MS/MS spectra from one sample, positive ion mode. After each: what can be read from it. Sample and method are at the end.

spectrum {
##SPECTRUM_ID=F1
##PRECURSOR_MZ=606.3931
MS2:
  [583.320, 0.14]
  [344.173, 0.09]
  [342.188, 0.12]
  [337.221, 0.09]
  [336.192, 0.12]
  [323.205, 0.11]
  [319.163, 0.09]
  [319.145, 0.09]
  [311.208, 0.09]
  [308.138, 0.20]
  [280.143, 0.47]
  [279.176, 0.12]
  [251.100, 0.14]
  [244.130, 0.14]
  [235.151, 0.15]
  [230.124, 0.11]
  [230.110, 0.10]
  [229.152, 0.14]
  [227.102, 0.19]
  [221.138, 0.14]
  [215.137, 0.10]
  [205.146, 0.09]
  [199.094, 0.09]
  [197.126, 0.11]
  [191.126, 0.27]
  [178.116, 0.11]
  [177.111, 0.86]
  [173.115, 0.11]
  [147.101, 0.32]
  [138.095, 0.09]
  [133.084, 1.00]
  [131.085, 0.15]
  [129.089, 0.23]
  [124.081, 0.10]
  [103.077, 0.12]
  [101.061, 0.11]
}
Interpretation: Fragments with one fitting formula: 147.101 C7H15O3+, 131.085 C10H11+. No formula scored well. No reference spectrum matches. tR 7.1 min.

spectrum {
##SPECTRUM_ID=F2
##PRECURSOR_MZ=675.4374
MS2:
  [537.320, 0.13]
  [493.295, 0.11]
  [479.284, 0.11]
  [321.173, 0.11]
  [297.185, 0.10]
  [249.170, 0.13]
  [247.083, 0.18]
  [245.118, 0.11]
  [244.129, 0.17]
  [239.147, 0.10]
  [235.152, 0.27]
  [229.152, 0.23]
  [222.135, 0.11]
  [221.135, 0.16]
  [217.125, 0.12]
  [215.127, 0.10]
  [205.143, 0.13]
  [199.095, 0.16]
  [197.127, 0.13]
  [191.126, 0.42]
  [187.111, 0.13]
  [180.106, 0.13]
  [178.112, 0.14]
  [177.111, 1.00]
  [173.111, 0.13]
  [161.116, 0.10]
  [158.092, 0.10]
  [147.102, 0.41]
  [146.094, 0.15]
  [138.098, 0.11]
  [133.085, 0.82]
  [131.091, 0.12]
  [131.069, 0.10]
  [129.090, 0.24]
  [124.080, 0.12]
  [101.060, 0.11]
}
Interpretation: Fragments with one fitting formula: 101.060 C5H9O2+. No formula scored well. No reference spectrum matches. tR 7.2 min.

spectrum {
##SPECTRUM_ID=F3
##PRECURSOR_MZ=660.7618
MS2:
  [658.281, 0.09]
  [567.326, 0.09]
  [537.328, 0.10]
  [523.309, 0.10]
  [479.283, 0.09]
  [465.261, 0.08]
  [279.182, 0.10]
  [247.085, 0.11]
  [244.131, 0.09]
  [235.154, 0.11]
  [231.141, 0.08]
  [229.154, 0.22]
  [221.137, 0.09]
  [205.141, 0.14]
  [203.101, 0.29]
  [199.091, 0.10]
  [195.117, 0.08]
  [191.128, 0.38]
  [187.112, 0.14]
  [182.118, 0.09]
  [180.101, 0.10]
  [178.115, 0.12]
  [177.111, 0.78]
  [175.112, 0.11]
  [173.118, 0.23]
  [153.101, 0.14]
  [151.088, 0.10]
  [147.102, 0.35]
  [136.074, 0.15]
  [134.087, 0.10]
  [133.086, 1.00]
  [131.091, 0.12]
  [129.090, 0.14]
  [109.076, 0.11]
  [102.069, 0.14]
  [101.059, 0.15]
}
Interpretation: Fragments with one fitting formula: 147.102 C7H15O3+, 109.076 C6H9N2+. No formula scored well. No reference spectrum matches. tR 7.2 min.

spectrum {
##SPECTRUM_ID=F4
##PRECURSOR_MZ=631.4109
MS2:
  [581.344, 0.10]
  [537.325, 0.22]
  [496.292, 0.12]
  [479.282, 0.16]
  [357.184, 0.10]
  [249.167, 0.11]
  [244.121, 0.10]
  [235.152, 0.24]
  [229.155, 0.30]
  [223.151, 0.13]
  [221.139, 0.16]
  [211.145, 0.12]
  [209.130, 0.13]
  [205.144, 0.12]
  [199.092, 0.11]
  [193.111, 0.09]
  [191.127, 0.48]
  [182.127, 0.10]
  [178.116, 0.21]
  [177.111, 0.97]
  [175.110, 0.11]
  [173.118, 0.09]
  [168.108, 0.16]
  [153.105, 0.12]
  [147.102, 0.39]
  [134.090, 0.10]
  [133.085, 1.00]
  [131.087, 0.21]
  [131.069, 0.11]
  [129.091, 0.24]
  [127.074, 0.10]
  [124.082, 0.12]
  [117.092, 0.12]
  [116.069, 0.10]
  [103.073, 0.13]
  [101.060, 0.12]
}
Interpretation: Fragments with one fitting formula: 147.102 C7H15O3+, 129.091 C7H13O2+, 116.069 C5H10NO2+, 101.060 C5H9O2+. No formula scored well. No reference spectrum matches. tR 7.2 min.

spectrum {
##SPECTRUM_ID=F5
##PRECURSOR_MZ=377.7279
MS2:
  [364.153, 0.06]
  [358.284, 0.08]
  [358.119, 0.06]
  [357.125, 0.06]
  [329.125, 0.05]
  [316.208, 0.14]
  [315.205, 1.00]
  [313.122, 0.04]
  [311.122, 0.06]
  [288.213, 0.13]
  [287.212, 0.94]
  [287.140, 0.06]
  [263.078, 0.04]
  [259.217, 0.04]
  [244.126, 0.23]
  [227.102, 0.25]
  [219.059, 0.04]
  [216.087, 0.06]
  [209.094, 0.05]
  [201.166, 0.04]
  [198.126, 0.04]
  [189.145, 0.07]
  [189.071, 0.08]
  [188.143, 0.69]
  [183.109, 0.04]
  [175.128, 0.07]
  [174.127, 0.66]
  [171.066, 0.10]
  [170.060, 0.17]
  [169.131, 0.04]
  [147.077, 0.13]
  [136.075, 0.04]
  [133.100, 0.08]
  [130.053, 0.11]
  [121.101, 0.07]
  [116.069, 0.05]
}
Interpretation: Fragments with one fitting formula: 174.127 C12H16N+, 133.100 C10H13+, 121.101 C9H13+. No formula scored well. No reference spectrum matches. tR 7.3 min.

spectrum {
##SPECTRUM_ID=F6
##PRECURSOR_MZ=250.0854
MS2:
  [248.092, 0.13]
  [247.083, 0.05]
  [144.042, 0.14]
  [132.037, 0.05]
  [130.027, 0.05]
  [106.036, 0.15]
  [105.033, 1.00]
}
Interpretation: Best ion formula, uncertain: C16H12NO2+. This scan alone may not settle the call. Estimated probability 0.75. tR 7.4 min.
Annotated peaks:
105.033: C7H5O+

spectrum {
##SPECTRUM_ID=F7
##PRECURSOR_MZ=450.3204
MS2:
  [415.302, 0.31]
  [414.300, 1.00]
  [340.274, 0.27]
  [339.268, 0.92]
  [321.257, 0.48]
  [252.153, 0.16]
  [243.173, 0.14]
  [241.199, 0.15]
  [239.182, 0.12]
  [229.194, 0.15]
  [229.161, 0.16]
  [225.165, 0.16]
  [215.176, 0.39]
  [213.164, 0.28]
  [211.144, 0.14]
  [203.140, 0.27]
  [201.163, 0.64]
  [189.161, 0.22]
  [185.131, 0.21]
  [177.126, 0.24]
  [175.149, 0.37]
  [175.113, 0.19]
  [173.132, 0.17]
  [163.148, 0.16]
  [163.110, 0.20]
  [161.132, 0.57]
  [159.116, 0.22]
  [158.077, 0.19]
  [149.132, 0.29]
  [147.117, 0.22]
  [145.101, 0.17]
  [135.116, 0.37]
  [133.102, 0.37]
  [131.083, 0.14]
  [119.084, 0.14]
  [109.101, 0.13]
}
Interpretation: [M+H]+ of C26H43NO5; probably Glycohyodeoxycholic acid, CC(CCC(=O)NCC(=O)O)C1CCC2C3CC(O)C4CC(O)CCC4(C)C3CCC12C or a near isomer. Class: Steroids and steroid derivatives. Estimated probability 0.77. tR 7.4 min.
Annotated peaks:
109.101: C8H13+
135.116: C10H15+
145.101: C11H13+
147.117: C11H15+
149.132: C11H17+
159.116: C12H15+
161.132: C12H17+
163.110: C11H15O+
163.148: C12H19+
173.132: C13H17+
177.126: C12H17O+
185.131: C14H17+
201.163: C15H21+
213.164: C16H21+
229.194: C17H25+
243.173: C17H23O+
321.257: C24H33+
339.268: C24H35O+
414.300: C26H40NO3+

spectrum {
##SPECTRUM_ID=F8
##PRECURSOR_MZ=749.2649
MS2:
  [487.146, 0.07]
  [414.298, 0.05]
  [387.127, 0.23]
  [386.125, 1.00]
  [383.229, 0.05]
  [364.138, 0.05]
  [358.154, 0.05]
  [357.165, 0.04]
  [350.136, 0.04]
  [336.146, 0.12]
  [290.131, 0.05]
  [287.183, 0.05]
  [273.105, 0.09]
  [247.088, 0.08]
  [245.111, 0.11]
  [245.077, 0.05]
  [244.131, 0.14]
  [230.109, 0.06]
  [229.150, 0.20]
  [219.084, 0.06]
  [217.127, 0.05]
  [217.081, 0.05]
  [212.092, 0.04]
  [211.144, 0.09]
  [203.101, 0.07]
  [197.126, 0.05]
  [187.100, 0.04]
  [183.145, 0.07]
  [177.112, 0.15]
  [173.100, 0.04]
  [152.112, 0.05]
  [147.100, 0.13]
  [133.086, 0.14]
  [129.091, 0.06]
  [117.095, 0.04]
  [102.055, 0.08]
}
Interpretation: Best ion formula, uncertain: C48H34N6NaO2+. This ion alone may not settle the call. Estimated probability 0.71. tR 7.4 min.
Annotated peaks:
102.055: C4H8NO2+
129.091: C7H13O2+
203.101: C7H12N6Na+
212.092: C11H10N5+
219.084: C8H12N4NaO2+
244.131: C15H18NO2+
245.077: C10H9N6O2+
245.111: C9H14N6NaO+
247.088: C8H12N6NaO2+
273.105: C10H14N6NaO2+

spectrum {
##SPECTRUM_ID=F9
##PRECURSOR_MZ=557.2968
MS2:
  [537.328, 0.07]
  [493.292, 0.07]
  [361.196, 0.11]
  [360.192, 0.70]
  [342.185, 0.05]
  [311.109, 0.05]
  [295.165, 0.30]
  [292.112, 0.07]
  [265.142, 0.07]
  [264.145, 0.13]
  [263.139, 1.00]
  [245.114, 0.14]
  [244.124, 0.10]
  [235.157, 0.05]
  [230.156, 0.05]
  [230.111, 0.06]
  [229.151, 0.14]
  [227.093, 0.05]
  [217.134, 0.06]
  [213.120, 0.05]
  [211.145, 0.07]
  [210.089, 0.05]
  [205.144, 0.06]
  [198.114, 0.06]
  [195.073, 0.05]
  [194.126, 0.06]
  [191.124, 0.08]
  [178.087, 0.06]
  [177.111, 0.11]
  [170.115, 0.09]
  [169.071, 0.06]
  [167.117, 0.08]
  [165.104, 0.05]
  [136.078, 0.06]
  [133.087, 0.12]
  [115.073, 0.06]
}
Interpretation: C29H41N4O7+; most likely C29H40N4O7 as [M+H]+. No structure assigned. Estimated probability 0.88. tR 7.5 min.
Annotated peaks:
167.117: C9H15N2O+
178.087: C10H12NO2+
213.120: C5H17N4O5+
230.111: C9H16N3O4+
244.124: C19H16+•
245.114: C10H17N2O5+
263.139: C14H19N2O3+
295.165: C15H23N2O4+

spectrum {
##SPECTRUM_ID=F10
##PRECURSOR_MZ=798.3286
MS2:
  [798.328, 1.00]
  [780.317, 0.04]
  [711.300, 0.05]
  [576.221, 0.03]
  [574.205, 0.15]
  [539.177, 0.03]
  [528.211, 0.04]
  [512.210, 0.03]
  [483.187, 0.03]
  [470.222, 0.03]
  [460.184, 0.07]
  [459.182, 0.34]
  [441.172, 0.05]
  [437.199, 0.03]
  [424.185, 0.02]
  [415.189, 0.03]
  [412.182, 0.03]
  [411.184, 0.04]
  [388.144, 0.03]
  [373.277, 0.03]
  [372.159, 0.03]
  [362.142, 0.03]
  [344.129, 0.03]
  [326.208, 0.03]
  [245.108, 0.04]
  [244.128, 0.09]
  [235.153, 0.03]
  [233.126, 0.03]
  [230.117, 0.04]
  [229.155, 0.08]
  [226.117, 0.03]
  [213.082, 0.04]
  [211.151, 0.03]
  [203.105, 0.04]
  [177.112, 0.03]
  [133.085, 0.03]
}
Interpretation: Best ion formula, uncertain: C35H49N7NaO13+. This ion alone may not settle the call. Estimated probability 0.66. tR 7.7 min.
Annotated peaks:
133.085: C6H13O3+
203.105: C13H15O2+
213.082: C4H13N4O6+
226.117: C10H16N3O3+
229.155: C14H22NaO+
230.117: C14H16NO2+
780.317: C35H47N7NaO12+
798.328: C35H49N7NaO13+ precursor

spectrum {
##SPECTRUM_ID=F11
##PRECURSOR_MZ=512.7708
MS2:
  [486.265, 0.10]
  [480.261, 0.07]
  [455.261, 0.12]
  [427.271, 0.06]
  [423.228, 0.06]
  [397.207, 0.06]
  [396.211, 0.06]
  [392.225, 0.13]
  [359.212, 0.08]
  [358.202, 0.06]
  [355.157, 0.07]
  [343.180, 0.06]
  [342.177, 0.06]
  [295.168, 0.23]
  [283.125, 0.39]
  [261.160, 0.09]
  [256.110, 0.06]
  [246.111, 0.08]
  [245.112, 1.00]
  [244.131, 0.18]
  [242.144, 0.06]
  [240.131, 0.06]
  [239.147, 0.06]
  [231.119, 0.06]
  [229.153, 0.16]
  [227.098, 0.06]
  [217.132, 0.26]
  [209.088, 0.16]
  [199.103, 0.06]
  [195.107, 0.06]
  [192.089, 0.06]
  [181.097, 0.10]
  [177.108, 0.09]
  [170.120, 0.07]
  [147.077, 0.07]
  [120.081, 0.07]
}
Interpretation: Fragments with one fitting formula: 120.081 C8H10N+. No formula scored well. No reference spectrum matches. tR 7.8 min.

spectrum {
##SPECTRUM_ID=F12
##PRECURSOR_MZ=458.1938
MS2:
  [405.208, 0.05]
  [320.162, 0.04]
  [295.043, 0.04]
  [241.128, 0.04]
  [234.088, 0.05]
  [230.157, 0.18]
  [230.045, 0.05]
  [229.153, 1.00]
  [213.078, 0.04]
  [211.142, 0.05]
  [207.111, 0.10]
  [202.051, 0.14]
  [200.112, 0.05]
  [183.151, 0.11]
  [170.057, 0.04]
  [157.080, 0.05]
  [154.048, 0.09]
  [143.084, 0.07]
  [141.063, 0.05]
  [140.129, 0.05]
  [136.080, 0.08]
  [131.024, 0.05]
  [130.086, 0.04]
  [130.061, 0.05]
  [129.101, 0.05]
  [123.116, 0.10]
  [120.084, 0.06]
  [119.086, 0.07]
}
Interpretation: Fragments with one fitting formula: 123.116 C9H15+, 119.086 C9H11+. No formula scored well. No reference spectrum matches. tR 8.1 min.

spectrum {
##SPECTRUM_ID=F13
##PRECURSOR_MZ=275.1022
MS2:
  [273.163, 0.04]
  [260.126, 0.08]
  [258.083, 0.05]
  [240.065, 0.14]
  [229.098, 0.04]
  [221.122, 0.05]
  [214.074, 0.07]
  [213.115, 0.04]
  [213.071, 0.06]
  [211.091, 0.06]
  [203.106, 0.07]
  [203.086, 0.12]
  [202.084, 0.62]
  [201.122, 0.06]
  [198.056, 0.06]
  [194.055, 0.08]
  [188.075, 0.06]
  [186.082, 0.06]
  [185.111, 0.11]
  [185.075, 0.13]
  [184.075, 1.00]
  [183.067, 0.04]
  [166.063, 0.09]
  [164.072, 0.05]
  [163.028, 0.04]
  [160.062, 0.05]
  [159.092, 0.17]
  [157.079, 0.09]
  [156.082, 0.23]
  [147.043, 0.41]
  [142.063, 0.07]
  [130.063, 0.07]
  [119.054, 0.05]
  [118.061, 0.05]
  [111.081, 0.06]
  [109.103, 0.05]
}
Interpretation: Precursor loses H2O + NH3 to 240.065. Formula candidates: C14H15N2O4+ (47% of fragment height). Top candidate: [M+H]+ of C14H14N2O4. If C14H15N2O4+: fragment formulas: 240.065 C14H10NO3+, 203.106 C13H15O2+, 202.084 C12H12NO2+, 184.075 C12H10NO+, 147.043 C9H7O2+, 142.063 C10H8N+. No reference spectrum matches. tR 8.1 min.

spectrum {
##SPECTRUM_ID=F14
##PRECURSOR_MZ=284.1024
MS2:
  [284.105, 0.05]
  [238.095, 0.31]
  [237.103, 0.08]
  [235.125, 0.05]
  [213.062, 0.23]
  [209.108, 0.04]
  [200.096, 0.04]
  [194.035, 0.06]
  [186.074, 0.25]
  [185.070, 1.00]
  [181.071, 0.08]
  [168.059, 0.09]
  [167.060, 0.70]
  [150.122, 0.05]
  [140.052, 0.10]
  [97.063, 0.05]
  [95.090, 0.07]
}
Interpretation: Tentatively 2-(9H-pyrido[3,4-b]indole-3-carbonylamino)propanoic acid, CC(NC(=O)c1cc2c(cn1)[nH]c1ccccc12)C(=O)O (C15H13N3O3, [M+H]+). Estimated probability 0.50. tR 8.2 min.
Possible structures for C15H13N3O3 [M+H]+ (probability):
50% 2-(9H-pyrido[3,4-b]indole-3-carbonylamino)propanoic acid, CC(NC(=O)c1cc2c(cn1)[nH]c1ccccc12)C(=O)O
8% CC(NC(=O)c1nccc2c1[nH]c1ccccc12)C(=O)O (in silico)
42% something else
Annotated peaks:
167.060: C11H7N2+
185.070: C11H9N2O+
209.108: C14H13N2+
238.095: C14H12N3O+
284.105: C15H14N3O3+ precursor

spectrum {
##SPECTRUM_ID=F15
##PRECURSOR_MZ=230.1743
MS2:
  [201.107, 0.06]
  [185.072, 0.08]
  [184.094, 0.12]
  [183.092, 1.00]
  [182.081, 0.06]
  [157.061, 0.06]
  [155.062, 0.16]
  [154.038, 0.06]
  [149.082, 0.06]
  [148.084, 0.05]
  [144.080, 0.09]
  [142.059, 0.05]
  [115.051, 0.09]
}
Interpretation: The ion is C12H24NO3+. Much of the strong signal is not assigned to this ion. tR 8.2 min.

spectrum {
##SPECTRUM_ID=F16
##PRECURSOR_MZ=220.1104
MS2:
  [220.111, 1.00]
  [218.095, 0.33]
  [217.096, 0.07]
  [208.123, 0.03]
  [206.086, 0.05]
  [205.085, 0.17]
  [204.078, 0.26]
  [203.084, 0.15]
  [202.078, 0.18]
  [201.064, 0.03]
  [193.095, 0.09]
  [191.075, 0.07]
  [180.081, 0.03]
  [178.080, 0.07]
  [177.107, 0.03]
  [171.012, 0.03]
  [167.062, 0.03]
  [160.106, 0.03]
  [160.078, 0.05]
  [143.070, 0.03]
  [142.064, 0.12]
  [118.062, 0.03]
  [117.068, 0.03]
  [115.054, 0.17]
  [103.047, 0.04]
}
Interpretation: Precursor loses NH3 to 203.084, C6H6 to 142.064. Fragments with one fitting formula: 160.106 C6H14N3O2+, 142.064 C10H8N+, 115.054 C9H7+. No formula scored well. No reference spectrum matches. tR 8.3 min.

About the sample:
Source: Cutibacterium acnes
Acquired on: maXis
Study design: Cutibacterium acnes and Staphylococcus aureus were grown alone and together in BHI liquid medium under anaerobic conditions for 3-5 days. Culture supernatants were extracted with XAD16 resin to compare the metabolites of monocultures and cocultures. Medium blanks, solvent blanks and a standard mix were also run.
Medium: BHI liquid medium
Setting: anaerobic culture
Strain: KPA171202
Material: culture supernatant XAD16 extract
Treatment: monoculture
Method: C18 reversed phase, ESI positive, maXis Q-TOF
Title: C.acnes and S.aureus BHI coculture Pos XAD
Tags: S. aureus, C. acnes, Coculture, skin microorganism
